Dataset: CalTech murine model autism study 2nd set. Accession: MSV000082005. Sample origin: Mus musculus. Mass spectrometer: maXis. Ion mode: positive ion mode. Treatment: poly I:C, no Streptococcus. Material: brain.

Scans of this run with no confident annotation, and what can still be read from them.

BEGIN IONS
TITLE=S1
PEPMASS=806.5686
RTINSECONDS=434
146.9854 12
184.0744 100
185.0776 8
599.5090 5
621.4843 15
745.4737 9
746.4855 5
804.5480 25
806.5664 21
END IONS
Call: C46H81NO8P+; most likely C46H80NO8P as [M+H]+. No structure assigned. A better scan would help confirm this. (p = 0.88)

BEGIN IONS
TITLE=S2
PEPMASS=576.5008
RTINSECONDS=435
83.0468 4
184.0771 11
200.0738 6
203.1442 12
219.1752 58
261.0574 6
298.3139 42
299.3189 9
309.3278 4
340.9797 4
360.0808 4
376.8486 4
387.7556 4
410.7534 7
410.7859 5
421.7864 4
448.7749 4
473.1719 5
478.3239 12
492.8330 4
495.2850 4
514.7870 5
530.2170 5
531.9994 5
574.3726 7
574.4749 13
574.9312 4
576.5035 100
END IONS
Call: Fragments: 298.3139 C19H40NO+, 219.1752 C15H23O+. Best ion formula, uncertain: C36H66NO4+. (p = 0.61)

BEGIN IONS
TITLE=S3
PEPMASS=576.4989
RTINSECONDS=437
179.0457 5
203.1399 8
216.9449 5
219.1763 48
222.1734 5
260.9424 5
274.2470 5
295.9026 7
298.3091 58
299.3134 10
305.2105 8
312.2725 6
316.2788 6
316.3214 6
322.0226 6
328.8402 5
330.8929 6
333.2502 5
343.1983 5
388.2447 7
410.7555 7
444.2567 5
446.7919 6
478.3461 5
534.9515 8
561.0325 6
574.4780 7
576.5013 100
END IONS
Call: Fragment formulas: 316.3214 C19H42NO2+, 305.2105 C19H29O3+, 219.1763 C15H23O+. Best ion formula, uncertain: C36H66NO4+.

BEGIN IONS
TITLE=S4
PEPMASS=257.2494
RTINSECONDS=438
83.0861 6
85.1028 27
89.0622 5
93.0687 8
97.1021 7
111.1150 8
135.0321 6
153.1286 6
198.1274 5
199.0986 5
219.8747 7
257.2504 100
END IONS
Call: Tentatively Palmitic acid, CCCCCCCCCCCCCCCC(=O)O or a related isomer (C16H32O2, [M+H]+).

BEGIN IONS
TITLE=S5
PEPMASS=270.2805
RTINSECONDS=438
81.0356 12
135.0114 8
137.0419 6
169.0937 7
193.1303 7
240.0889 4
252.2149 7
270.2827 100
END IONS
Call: Best ion formula, uncertain: C17H36NO+. A better scan would help confirm this.

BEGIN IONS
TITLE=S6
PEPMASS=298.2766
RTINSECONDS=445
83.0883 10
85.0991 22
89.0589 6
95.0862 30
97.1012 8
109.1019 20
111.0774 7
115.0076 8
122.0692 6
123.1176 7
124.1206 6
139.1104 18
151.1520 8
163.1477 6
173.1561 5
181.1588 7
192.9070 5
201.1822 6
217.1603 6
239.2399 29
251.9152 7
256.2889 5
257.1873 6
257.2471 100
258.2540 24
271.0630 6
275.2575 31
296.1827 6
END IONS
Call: The ion is C18H36NO2+. A better scan would help confirm this. (p = 0.94)

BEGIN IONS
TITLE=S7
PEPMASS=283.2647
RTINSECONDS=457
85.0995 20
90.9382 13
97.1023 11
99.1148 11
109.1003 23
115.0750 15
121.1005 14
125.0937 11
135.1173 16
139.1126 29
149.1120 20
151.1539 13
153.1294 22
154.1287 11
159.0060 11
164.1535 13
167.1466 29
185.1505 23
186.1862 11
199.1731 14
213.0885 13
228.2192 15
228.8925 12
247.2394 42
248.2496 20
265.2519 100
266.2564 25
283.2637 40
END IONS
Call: Peaks explained: 265.2519 C18H33O+, 139.1126 C9H15O+, 135.1173 C10H15+, 115.0750 C6H11O2+, 97.1023 C7H13+. The ion is C18H35O2+.

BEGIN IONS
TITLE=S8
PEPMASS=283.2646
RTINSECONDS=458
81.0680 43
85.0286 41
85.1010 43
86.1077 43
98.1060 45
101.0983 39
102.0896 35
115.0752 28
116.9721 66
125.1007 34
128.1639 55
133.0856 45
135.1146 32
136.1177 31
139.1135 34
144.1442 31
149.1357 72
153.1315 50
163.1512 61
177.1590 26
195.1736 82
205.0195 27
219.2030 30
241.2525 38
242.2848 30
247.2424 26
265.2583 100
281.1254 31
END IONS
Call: Precursor loses 2 H2O to 247.2424. Low-mass fragments fit 139.1135 C9H15O+, 85.1010 C6H13+, 85.0286 C4H5O2+.
